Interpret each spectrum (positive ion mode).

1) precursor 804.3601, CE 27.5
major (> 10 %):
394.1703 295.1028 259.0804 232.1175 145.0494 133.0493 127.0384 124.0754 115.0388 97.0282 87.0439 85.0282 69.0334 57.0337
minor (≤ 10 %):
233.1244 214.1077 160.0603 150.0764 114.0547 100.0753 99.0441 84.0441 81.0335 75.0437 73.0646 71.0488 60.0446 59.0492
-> By mass alone: 160.0603 C6H10NO4+, 145.0494 C6H9O4+, 133.0493 C5H9O4+, 127.0384 C6H7O3+, 124.0754 C7H10NO+, 115.0388 C5H7O3+, 97.0282 C5H5O2+, 87.0439 C4H7O2+, 85.0282 C4H5O2+, 75.0437 C3H7O2+, 69.0334 C4H5O+, 57.0337 C3H5O+. No confident formula. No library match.

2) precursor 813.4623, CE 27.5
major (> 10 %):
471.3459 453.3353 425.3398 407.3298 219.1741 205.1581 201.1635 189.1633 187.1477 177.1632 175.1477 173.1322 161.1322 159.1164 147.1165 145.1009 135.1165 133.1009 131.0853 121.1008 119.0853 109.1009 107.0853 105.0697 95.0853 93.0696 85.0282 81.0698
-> By mass alone: 173.1322 C13H17+, 161.1322 C12H17+, 159.1164 C12H15+, 147.1165 C11H15+, 145.1009 C11H13+, 135.1165 C10H15+, 133.1009 C10H13+, 131.0853 C10H11+, 121.1008 C9H13+, 119.0853 C9H11+, 109.1009 C8H13+, 107.0853 C8H11+, 105.0697 C8H9+, 95.0853 C7H11+, 93.0696 C7H9+, 85.0282 C4H5O2+, 81.0698 C6H9+. No confident formula. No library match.

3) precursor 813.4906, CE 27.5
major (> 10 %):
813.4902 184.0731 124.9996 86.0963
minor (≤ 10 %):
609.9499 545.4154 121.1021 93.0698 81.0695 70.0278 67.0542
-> By mass alone: 93.0698 C7H9+, 86.0963 C5H12N+, 81.0695 C6H9+, 67.0542 C5H7+. No confident formula. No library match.

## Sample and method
Source given for the study: Manihot esculenta
Mass spectrometer: Q Exactive
Project: Reference metabolome of Manihot esculenta, several tissues, redundant spectra removed
